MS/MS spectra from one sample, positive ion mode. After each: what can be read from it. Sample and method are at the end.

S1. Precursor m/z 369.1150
207.0641 / 100 [C11H11O4+]; 369.1162 / 69 [C17H21O9+ precursor]; 175.0373 / 54 [C10H7O3+]; 351.1059 / 38 [C17H19O8+]; 147.0461 / 19; 177.0498 / 19; 367.2092 / 15; 179.0342 / 13 [C9H7O4+]; 148.0465 / 12; 328.1199 / 11; 179.0710 / 11 [C10H11O3+]; 208.0721 / 10; 327.1588 / 10; 112.9944 / 10; 191.1764 / 9; 212.0726 / 9; 236.0661 / 9; 176.0393 / 9; 119.0437 / 8; 346.2320 / 8; 110.9743 / 8; 217.0812 / 8; 258.9807 / 8; 305.1147 / 8; 175.0133 / 8; 209.0661 / 8; 159.0430 / 7 [C10H7O2+]; 203.1378 / 7
ID: [M+H-H2O]+ of C17H22O10; a weak lead is Sinapoylhexoside, COc1cc(C=CC(=O)OC2OC(CO)C(O)C(O)C2O)cc(OC)c1O or something close to it. This scan alone may not settle the call. (p = 0.56). Observed at 3.3 min.
Chance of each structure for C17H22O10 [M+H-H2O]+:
  COc1cc(C=CC(=O)OCC(O)C(O)C(O)C(O)C=O)cc(OC)c1O, p=14%
  COc1cc(C=CC(=O)OCC2OC(O)C(O)C(O)C2O)cc(OC)c1O, p=9%
  Sinapoylhexoside, COc1cc(C=CC(=O)OC2OC(CO)C(O)C(O)C2O)cc(OC)c1O, p=8%
  other, p=69%

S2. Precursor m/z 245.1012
83.0484 / 100 [C5H7O+]; 101.0594 / 22 [C5H9O2+]; 189.0558 / 18; 85.0281 / 13 [C4H5O2+]; 189.0036 / 13; 187.0328 / 11; 97.0279 / 11 [C5H5O2+]; 192.0808 / 9; 120.9782 / 9; 159.0367 / 9; 232.0814 / 9; 202.0012 / 8; 229.0921 / 8; 179.0364 / 7; 205.0200 / 7; 131.0474 / 7; 205.0506 / 7; 227.1275 / 7; 177.0405 / 7 [C6H9O6+]; 236.2664 / 7; 93.0713 / 6; 236.0576 / 6; 243.1002 / 6; 84.0488 / 5; 121.0657 / 5 [C8H9O+]; 121.1014 / 5 [C9H13+]; 156.0327 / 5; 174.0993 / 5
ID: Best ion formula, uncertain: C11H17O6+. (p = 0.83). Observed at 2.7 min.

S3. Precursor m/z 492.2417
328.1537 / 100 [C19H22NO4+]; 329.0695 / 38; 177.0531 / 34 [C10H9O3+]; 343.0823 / 31; 373.0857 / 26; 127.0355 / 24; 329.1578 / 24; 133.1010 / 24 [C10H13+]; 191.1441 / 24 [C13H19O+]; 109.0273 / 21 [C6H5O2+]; 140.0699 / 20; 109.1027 / 16; 145.0530 / 15; 457.1240 / 15; 475.1194 / 15; 227.1586 / 14; 209.1443 / 13; 490.1865 / 11; 153.0920 / 11 [C9H13O2+]; 245.1769 / 11; 175.1450 / 10; 231.0470 / 10; 87.0419 / 10; 138.0906 / 10; 161.1292 / 10; 328.0585 / 10; 249.0545 / 10 [C16H9O3+]; 370.1602 / 10
ID: Best ion formula, uncertain: C22H38NO11+. This ion alone may not settle the call. (p = 0.67). Observed at 2.6 min.

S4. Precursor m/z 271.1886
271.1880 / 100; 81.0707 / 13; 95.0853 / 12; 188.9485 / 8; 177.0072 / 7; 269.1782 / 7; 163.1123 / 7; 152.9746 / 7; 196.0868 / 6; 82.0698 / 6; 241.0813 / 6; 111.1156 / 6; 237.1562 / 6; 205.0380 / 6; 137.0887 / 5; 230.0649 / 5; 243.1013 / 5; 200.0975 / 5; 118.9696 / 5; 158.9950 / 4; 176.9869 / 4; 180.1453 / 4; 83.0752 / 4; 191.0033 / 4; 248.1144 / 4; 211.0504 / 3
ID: Best ion formula, uncertain: C15H27O4+. This scan alone may not settle the call. Observed at 3.9 min.

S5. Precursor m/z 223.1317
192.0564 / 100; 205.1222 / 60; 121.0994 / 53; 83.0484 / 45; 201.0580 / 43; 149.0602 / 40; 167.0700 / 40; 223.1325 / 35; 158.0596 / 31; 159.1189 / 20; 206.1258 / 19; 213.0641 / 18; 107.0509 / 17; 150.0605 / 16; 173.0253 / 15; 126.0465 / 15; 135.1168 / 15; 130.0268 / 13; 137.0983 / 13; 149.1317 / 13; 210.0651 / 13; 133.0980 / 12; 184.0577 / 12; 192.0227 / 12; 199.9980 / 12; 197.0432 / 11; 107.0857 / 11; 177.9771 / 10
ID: Composition C13H19O3+; not identified further. This scan alone may not settle the call. Much of the strong signal is not assigned to this ion. Observed at 2.9 min.

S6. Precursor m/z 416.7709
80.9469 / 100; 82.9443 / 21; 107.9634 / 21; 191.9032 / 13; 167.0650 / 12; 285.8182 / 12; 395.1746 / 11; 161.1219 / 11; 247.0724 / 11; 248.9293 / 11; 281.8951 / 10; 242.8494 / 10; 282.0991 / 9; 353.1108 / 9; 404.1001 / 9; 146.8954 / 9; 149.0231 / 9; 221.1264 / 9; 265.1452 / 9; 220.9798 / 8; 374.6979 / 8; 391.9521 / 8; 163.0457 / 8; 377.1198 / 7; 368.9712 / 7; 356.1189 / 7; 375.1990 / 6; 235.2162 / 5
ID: Reads as inorganic or metal-containing ion. This scan alone may not settle the call. (p = 0.73). Observed at 13.4 min.

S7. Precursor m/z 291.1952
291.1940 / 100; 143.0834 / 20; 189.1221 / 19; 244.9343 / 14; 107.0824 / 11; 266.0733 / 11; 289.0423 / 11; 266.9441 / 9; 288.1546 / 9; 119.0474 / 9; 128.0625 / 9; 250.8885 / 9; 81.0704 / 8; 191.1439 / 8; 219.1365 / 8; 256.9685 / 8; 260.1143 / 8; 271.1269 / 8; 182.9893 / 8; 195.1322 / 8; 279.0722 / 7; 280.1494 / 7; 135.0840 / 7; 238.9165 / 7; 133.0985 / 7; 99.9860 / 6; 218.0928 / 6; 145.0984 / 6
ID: Composition C18H27O3+; not identified further. This scan alone may not settle the call. Observed at 6.5 min.

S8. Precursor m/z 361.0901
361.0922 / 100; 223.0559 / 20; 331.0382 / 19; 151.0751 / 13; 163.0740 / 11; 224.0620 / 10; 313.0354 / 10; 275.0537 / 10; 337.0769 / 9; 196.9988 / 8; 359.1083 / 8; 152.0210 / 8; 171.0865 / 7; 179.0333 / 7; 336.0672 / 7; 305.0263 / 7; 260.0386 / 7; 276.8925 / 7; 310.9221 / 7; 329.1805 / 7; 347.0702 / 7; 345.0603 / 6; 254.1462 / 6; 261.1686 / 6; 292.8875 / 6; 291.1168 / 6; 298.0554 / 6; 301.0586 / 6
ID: Best ion formula, uncertain: C18H17O8+. This scan alone may not settle the call. Observed at 4.5 min.

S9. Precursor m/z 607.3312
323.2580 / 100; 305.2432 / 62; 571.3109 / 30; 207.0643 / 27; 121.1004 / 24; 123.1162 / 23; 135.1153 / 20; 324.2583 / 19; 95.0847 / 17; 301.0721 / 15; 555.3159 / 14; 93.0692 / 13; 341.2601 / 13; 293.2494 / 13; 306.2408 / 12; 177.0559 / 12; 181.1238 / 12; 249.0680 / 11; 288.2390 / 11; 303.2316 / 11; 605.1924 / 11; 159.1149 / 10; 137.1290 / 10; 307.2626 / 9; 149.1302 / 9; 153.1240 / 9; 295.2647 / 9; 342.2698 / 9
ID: Mass differences fit 2 H2O to 571.3109. No confident formula. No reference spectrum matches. Observed at 3.7 min.

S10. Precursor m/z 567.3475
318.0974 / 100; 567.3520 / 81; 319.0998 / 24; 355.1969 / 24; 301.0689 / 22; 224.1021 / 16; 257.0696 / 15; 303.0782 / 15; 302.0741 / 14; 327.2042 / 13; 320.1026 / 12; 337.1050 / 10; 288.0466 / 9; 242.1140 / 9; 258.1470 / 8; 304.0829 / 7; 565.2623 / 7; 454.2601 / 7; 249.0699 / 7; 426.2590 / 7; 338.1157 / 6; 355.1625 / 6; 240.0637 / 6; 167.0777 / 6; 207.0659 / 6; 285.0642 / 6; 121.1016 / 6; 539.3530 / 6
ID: C27H47N6O7+; most likely C27H46N6O7 as [M+H]+. No structure assigned. Observed at 3.7 min.

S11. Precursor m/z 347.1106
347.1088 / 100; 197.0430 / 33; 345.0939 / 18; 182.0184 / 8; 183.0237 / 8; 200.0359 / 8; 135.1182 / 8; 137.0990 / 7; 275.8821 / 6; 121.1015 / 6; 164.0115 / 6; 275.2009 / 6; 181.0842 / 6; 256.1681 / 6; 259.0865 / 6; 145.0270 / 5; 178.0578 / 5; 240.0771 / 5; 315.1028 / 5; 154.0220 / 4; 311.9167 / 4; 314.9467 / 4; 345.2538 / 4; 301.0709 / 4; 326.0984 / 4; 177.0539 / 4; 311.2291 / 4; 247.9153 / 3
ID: Best ion formula, uncertain: C18H19O7+. This scan alone may not settle the call. Observed at 4.7 min.

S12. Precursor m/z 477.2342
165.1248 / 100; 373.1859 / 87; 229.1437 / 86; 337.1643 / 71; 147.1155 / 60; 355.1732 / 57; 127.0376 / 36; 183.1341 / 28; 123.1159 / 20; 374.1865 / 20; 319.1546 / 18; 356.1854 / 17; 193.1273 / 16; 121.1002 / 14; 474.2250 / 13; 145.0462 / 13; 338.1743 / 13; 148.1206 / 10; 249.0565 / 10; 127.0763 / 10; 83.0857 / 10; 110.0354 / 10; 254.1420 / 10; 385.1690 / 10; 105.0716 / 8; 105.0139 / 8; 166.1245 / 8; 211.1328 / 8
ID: Low-mass fragments fit 127.0763 C7H11O2+, 83.0857 C6H11+. No confident formula. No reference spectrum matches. Observed at 4.3 min.

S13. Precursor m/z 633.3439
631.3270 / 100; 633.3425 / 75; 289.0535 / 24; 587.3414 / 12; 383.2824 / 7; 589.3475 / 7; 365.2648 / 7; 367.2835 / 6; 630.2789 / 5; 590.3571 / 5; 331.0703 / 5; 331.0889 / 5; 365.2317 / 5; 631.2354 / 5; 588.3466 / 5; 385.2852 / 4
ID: Mass differences fit CH2O2 to 587.3414. Candidate ion formulas, none certain: C39H45N4O4+ 0.15. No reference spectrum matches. Observed at 3.5 min.

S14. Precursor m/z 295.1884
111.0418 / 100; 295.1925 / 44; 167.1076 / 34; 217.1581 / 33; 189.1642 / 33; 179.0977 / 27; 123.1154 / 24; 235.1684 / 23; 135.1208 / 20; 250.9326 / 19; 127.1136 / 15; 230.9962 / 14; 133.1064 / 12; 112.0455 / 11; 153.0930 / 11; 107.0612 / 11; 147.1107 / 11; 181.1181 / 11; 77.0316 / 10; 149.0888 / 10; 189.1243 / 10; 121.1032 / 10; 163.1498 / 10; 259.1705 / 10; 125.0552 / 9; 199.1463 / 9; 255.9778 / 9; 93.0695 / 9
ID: Composition C17H27O4+; not identified further. This scan alone may not settle the call. Much of the strong signal is not assigned to this ion. Observed at 6.3 min.

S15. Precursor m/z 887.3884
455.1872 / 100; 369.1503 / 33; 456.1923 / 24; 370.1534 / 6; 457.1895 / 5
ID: Best ion formula, uncertain: C40H64NaO20+. (p = 0.57). Observed at 3.1 min.

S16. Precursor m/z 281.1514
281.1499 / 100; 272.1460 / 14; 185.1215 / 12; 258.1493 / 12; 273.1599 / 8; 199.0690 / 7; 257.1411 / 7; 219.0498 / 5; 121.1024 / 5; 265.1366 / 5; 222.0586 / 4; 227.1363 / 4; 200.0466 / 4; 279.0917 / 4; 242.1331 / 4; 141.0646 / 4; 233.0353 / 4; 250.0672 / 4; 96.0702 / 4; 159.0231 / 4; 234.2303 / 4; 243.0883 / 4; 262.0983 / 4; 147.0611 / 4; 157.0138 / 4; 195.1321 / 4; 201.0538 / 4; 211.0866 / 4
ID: Low-mass fragments fit 121.1024 C9H13+. No confident formula. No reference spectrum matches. Observed at 3.2 min.

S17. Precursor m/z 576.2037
576.2051 / 100 [C28H34NO12+ precursor]; 328.1541 / 80 [C19H22NO4+]; 313.1183 / 69; 331.1287 / 52; 475.1684 / 44; 177.0514 / 43; 145.0295 / 24 [C9H5O2+]; 247.1313 / 23 [C15H19O3+]; 289.1436 / 22 [C17H21O4+]; 271.1317 / 22 [C17H19O3+]; 121.0989 / 22; 574.2004 / 21; 329.1483 / 18; 535.2713 / 18; 121.0629 / 17; 349.1279 / 17 [C18H21O7+]; 574.2648 / 17; 408.6876 / 16; 573.2524 / 16; 167.1056 / 16 [C10H15O2+]; 127.0393 / 15 [C6H7O3+]; 573.2953 / 15; 175.0370 / 13; 573.2360 / 13; 149.0953 / 13 [C10H13O+]; 109.0279 / 12 [C6H5O2+]; 182.0791 / 12; 159.0246 / 12
ID: C28H34NO12+; most likely C28H33NO12 as [M+H]+. No structure assigned. This scan alone may not settle the call. (p = 0.81). Observed at 3.0 min.

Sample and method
Organism: Citrus sinensis
Instrument: maXis 4G
Preparation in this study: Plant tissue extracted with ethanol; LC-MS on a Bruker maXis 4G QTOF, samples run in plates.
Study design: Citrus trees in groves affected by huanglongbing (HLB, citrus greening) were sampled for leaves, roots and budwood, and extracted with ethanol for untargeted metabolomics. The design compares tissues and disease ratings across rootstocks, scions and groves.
Material: Leaf
Genotype: rootstock: Cleopatra Mandarin
Hlb disease rating: 4
Strain: Temple
Project: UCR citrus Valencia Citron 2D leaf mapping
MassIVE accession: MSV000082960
